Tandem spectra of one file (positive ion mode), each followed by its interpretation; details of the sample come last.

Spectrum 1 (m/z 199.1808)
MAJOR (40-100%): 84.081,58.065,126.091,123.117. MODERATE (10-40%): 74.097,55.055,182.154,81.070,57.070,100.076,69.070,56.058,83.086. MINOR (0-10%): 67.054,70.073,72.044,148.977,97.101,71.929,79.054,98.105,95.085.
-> Candidate ion formulas, none certain: C11H23N2O+ (score 0.96, explains 88%). If right, neutral C11H22N2O, [M+H]+. Assuming C11H23N2O+: fragments: 182.154 C11H20NO+, 126.091 C7H12NO+, 123.117 C9H15+, 100.076 C5H10NO+, 97.101 C7H13+, 95.085 C7H11+, 84.081 C5H10N+, 83.086 C6H11+, 81.070 C6H9+, 79.054 C6H7+, 74.097 C4H12N+, 72.044 C3H6NO+, 69.070 C5H9+, 67.054 C5H7+, 58.065 C3H8N+, 57.070 C4H9+, 55.055 C4H7+. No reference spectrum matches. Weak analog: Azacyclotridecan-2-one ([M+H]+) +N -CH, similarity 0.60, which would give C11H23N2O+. The spectrum may be mixed. RT 5.7 min. Collision energy 57.

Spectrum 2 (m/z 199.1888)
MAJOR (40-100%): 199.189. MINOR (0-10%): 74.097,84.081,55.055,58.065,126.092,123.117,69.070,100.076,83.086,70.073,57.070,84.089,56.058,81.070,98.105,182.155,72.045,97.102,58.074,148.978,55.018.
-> Small ions: 74.097 C4H12N+. No formula scored well. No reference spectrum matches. RT 5.7 min. Collision energy 57.

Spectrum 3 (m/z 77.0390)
MAJOR (40-100%): 51.023 [C4H3+ (C2H2 lost)]. MODERATE (10-40%): 77.039 [C6H5+ (precursor)],53.039,50.015 [C4H2+•].
-> The ion is C6H5+. May be an in-source fragment. Estimated probability 0.91. RT 5.7 min. Collision energy 57.

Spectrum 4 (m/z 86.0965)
MAJOR (40-100%): 86.097 [C5H12N+ (precursor)]. MODERATE (10-40%): 69.070 [C5H9+ (NH3 lost)],57.058,69.034. MINOR (0-10%): 53.002,56.050 [C3H6N+ (C2H6 lost)],58.065 [C3H8N+ (C2H4 lost)],83.967,72.909,75.101.
-> Ion C5H12N+, likely [M+H]+ of C5H11N; structure open. Estimated probability 0.79. RT 5.8 min. Collision energy 57.
Candidates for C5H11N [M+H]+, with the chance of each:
  7% pentan-2-imine, CCCC(C)=N
  7% Piperidine, C1CCNCC1
  86% other

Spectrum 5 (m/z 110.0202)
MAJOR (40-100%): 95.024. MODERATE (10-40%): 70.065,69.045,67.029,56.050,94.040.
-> No formula scored well. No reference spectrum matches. RT 5.9 min. Collision energy 57.

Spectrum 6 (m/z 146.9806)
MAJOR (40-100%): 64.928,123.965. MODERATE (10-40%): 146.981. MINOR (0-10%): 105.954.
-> Likely inorganic or metal-containing ion. Estimated probability 0.80. RT 5.9 min. Collision energy 57.

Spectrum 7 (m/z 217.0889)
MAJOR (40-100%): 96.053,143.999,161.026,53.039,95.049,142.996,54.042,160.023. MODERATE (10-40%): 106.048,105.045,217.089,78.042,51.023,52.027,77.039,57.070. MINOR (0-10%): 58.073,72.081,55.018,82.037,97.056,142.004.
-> Probably not a sample metabolite as such: magnesium adduct ion, MgC4H16N3O4Na+. Estimated probability 0.55. RT 6.0 min. Collision energy 57.

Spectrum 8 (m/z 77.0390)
MAJOR (40-100%): 51.023 [C4H3+ (C2H2 lost)]. MODERATE (10-40%): 77.039 [C6H5+ (precursor)],50.015 [C4H2+•],53.039.
-> Tentatively Phenol, Oc1ccccc1 (C6H6O, [M+H-H2O]+). Estimated probability 0.61. RT 6.1 min. Collision energy 57.
Candidates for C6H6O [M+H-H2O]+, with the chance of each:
  61% Phenol, Oc1ccccc1
  39% other

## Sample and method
Organism listed for the study: Eggerthella lenta
Mass spectrometer: Thermo Q Exactive HF hybrid Orbitrap
Sample: time: 56; time point: TP4; chromatography: HILIC; ACQUITY UPLC BEH Amide (150 x 2.1mm,1.7um); sample: R_2243_TP4i_2; strain: 2243
Title: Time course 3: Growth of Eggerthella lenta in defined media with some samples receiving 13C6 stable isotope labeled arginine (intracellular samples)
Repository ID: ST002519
